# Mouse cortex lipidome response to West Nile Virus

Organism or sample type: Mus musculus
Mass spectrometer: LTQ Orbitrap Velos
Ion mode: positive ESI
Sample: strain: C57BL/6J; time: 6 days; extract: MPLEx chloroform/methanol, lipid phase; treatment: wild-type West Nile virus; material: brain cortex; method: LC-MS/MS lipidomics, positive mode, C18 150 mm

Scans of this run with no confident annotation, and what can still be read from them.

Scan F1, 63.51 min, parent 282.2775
over 60% at m/z 282.2785 [precursor].
25 to 60% at m/z 247.2414 [C18H31+ (H2O + NH3 lost)] 265.2520 [C18H33O+ (NH3 lost)].
5 to 25% at m/z 97.1010 [C7H13+] 135.1165 [C10H15+] 149.1322 [C11H17+] 114.0911 [C6H12NO+] 111.1167 [C8H15+] 95.0854 [C7H11+] 128.1067 [C7H14NO+] 121.1010 [C9H13+] 109.1010 [C8H13+] 142.1222 [C8H16NO+] 163.1477 100.0756 [C5H10NO+].
up to 5% at m/z 123.1166 [C9H15+] 111.0802 [C7H11O+] 177.1633 125.0958 [C8H13O+] 156.1379 [C9H18NO+] 139.1114 [C9H15O+] 97.0646 [C6H9O+].
Identity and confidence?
Tentatively the lipid FA 18:1 amide (C18H35NO, [M+H]+).

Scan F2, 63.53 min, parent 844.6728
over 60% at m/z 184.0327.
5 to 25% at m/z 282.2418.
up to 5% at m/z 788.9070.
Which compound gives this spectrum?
Best ion formula, uncertain: C48H95NO8P+. A better scan would help confirm this.

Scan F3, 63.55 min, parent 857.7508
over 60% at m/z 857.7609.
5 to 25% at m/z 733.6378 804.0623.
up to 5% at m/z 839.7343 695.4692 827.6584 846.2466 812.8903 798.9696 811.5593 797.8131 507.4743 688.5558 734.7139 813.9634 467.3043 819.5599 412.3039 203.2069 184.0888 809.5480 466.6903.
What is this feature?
Tentatively the lipid HexCer 44:1;O2 (C50H97NO8, [M+NH4]+).

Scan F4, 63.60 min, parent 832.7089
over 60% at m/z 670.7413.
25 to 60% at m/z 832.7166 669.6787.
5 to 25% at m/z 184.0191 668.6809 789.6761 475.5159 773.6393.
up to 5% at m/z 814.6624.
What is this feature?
Best ion formula, uncertain: C48H96NO9+. The selected precursor is its M+2 isotope peak.

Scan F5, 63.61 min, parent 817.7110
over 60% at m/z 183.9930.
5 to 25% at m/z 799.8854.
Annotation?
Best ion formula, uncertain: C47H98N2O6P+. A better scan would help confirm this.

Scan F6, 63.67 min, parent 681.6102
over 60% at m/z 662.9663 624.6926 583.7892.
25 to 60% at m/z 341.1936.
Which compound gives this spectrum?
Likely inorganic or metal-containing ion.

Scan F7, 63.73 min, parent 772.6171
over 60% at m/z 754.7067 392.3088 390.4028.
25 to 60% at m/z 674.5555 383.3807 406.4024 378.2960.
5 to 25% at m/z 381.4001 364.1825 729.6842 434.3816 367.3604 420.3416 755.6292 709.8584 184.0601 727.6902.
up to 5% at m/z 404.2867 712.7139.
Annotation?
Best ion formula, uncertain: C44H87NO7P+.

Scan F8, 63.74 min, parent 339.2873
over 60% at m/z 339.2885 [precursor].
5 to 25% at m/z 95.0853 [C7H11+] 121.1008 [C9H13+] 135.1164 [C10H15+] 97.1010 [C7H13+] 109.1009 [C8H13+] 265.2518 [C18H33O+ (C3H6O2 lost)] 149.1321 [C11H17+] 247.2413 [C18H31+ (C3H8O3 lost)].
up to 5% at m/z 111.1166 [C8H15+] 123.1164 [C9H15+] 107.0853 [C8H11+] 93.0697 [C7H9+] 163.1477 [C12H19+] 111.0801 [C7H11O+] 125.0956 [C8H13O+] 139.1114 [C9H15O+] 97.0646 [C6H9O+] 151.1479 [C11H19+] 177.1633 [C13H21+] 165.1631 [C12H21+] 153.1273 [C10H17O+].
Best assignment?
Ion C21H39O3+, likely [M+H-H2O]+ of C21H40O4; structure open.

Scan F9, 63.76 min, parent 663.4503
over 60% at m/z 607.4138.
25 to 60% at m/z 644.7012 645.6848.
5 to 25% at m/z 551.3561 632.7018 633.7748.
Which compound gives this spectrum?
Composition C42H64O4P+; not identified further. A better scan would help confirm this. Much of the strong signal is not assigned to this ion.

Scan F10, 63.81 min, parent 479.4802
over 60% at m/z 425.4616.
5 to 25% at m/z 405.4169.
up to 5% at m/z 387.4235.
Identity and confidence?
Best ion formula, uncertain: C32H63O2+. A better scan would help confirm this. Much of the strong signal is not assigned to this ion.

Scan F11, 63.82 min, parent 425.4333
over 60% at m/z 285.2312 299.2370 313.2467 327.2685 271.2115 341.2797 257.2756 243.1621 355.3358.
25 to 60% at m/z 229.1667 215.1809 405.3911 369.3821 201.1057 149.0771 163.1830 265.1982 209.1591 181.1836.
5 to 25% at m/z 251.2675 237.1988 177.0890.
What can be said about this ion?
Best ion formula, uncertain: C28H57O2+. Much of the strong signal is not assigned to this ion.

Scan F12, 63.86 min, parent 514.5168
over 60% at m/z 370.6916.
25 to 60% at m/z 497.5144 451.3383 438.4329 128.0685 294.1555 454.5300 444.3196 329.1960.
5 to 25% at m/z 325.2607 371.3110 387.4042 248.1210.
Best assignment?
Best ion formula, uncertain: C32H68NO3+. A better scan would help confirm this. Much of the strong signal is not assigned to this ion.

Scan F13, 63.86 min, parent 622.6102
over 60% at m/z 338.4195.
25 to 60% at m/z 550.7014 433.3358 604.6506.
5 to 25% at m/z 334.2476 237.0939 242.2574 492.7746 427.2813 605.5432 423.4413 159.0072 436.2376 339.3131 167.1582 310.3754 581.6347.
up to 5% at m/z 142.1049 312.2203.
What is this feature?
Best ion formula, uncertain: C40H80NO3+. A better scan would help confirm this. Much of the strong signal is not assigned to this ion.

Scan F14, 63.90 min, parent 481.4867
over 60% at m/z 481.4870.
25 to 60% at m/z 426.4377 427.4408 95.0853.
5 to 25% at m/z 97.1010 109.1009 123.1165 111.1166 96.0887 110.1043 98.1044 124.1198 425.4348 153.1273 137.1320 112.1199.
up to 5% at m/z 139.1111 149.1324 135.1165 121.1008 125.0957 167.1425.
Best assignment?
Low-mass fragments fit 153.1273 C10H17O+, 149.1324 C11H17+, 137.1320 C10H17+, 135.1165 C10H15+, 125.0957 C8H13O+, 123.1165 C9H15+, 121.1008 C9H13+, 111.1166 C8H15+, 109.1009 C8H13+, 97.1010 C7H13+, 95.0853 C7H11+.

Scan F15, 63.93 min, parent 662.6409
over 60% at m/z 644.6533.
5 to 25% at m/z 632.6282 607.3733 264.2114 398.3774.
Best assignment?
Composition C43H84NO3+; not identified further. A better scan would help confirm this. Much of the strong signal is not assigned to this ion.
